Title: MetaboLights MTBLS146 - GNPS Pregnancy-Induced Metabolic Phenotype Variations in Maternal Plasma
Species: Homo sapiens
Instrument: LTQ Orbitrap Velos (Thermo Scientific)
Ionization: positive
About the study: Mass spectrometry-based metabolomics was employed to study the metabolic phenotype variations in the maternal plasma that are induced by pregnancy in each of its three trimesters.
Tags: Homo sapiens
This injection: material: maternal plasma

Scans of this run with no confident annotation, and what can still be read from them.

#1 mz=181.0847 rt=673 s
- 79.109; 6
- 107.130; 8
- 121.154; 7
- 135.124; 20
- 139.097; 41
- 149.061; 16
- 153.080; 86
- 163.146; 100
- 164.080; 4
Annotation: Tentative composition C10H13O3+. This scan alone may not settle the call. Some main peaks are unassigned, so the spectrum may be mixed.

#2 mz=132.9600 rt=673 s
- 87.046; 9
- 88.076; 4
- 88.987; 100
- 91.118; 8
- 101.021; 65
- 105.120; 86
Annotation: Likely inorganic or metal-containing ion. This scan alone may not settle the call. Estimated probability 0.78.

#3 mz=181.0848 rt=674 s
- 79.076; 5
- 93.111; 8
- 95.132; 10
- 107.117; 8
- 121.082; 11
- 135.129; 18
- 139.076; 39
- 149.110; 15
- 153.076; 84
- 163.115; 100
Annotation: Tentative composition C10H13O3+. This scan alone may not settle the call. Some main peaks are unassigned, so the spectrum may be mixed.

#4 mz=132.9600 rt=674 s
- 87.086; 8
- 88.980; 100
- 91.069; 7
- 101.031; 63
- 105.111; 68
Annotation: Likely inorganic or metal-containing ion. This scan alone may not settle the call. Estimated probability 0.78.

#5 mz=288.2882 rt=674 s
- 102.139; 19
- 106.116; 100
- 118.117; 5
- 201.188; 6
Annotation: Tentative composition C17H38NO2+. This scan alone may not settle the call. Some main peaks are unassigned, so the spectrum may be mixed.

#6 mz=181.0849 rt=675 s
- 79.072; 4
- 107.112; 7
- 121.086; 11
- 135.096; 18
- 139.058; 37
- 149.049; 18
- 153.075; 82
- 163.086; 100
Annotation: Tentative composition C10H13O3+. This scan alone may not settle the call. Some main peaks are unassigned, so the spectrum may be mixed.

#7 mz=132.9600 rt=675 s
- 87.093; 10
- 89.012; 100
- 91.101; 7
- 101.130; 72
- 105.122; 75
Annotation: Likely inorganic or metal-containing ion. This scan alone may not settle the call. Estimated probability 0.78.

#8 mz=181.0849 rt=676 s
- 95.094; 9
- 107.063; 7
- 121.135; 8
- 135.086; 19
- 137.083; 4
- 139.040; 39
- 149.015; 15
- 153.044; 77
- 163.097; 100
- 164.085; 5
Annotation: Tentative composition C10H13O3+. This scan alone may not settle the call. Some main peaks are unassigned, so the spectrum may be mixed.

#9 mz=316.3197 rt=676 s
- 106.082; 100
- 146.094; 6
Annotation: Tentative composition C19H42NO2+. This scan alone may not settle the call. Some main peaks are unassigned, so the spectrum may be mixed.

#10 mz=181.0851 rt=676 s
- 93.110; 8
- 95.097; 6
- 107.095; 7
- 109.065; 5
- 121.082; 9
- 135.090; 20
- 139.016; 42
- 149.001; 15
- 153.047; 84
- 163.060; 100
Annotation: Tentative composition C10H13O3+. This scan alone may not settle the call. Some main peaks are unassigned, so the spectrum may be mixed.

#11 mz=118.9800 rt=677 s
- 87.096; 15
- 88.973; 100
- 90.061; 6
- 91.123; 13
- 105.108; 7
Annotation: Likely inorganic or metal-containing ion. This scan alone may not settle the call. Estimated probability 0.78.

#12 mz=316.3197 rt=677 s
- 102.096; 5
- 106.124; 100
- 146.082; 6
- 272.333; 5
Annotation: Tentative composition C19H42NO2+. This scan alone may not settle the call. Some main peaks are unassigned, so the spectrum may be mixed.

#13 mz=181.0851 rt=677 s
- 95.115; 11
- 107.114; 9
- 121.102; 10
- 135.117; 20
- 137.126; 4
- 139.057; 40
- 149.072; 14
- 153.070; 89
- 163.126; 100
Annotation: Tentative composition C10H13O3+. This scan alone may not settle the call. Some main peaks are unassigned, so the spectrum may be mixed.

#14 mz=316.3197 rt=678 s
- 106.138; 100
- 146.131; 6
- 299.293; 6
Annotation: Tentative composition C19H42NO2+. This scan alone may not settle the call. Some main peaks are unassigned, so the spectrum may be mixed.

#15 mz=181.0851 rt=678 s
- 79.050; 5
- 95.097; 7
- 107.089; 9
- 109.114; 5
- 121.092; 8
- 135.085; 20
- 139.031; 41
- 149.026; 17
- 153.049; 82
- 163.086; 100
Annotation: Tentative composition C10H13O3+. This scan alone may not settle the call. Some main peaks are unassigned, so the spectrum may be mixed.

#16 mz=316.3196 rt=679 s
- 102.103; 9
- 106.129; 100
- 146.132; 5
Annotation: Tentative composition C19H42NO2+. This scan alone may not settle the call. Some main peaks are unassigned, so the spectrum may be mixed.

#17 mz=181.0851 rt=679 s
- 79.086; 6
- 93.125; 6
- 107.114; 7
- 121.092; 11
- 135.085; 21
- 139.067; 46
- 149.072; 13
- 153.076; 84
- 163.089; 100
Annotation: Tentative composition C10H13O3+. This scan alone may not settle the call. Some main peaks are unassigned, so the spectrum may be mixed.

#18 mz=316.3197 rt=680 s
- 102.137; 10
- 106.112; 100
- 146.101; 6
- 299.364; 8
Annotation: Tentative composition C19H42NO2+. This scan alone may not settle the call. Some main peaks are unassigned, so the spectrum may be mixed.

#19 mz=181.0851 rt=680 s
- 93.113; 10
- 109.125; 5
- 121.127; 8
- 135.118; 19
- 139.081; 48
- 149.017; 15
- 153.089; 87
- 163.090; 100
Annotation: Tentative composition C10H13O3+. This scan alone may not settle the call. Some main peaks are unassigned, so the spectrum may be mixed.

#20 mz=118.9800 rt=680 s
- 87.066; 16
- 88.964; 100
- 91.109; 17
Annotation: Likely inorganic or metal-containing ion. This scan alone may not settle the call. Estimated probability 0.78.

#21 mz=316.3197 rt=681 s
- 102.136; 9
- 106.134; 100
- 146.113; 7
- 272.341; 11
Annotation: Tentative composition C19H42NO2+. This scan alone may not settle the call. Some main peaks are unassigned, so the spectrum may be mixed.

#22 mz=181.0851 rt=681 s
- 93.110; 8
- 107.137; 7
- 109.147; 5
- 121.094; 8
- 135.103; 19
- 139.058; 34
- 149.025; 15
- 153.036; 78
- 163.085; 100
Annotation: Tentative composition C10H13O3+. This scan alone may not settle the call. Some main peaks are unassigned, so the spectrum may be mixed.

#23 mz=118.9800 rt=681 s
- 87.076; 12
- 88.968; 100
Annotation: Likely inorganic or metal-containing ion. This scan alone may not settle the call. Estimated probability 0.78.

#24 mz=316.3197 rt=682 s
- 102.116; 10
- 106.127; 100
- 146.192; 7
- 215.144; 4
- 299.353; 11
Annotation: Tentative composition C19H42NO2+. This scan alone may not settle the call. Some main peaks are unassigned, so the spectrum may be mixed.

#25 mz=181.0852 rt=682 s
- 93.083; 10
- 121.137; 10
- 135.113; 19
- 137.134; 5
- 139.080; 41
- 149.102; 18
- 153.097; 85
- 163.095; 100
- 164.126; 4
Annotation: Tentative composition C10H13O3+. This scan alone may not settle the call. Some main peaks are unassigned, so the spectrum may be mixed.

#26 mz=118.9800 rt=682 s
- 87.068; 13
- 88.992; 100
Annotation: Likely inorganic or metal-containing ion. This scan alone may not settle the call. Estimated probability 0.78.

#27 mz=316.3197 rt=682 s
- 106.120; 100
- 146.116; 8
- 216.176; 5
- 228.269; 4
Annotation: Tentative composition C19H42NO2+. This scan alone may not settle the call. Some main peaks are unassigned, so the spectrum may be mixed.

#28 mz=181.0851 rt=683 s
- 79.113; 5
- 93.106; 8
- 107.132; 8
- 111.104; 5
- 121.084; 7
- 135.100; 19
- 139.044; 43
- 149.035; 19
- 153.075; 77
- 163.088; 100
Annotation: Tentative composition C10H13O3+. This scan alone may not settle the call. Some main peaks are unassigned, so the spectrum may be mixed.

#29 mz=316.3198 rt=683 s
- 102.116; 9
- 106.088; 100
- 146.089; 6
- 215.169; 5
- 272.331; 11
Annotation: Tentative composition C19H42NO2+. This scan alone may not settle the call. Some main peaks are unassigned, so the spectrum may be mixed.

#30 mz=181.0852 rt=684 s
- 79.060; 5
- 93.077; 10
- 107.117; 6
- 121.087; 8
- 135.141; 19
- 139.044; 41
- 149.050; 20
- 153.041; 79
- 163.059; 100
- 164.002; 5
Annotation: Tentative composition C10H13O3+. This scan alone may not settle the call. Some main peaks are unassigned, so the spectrum may be mixed.
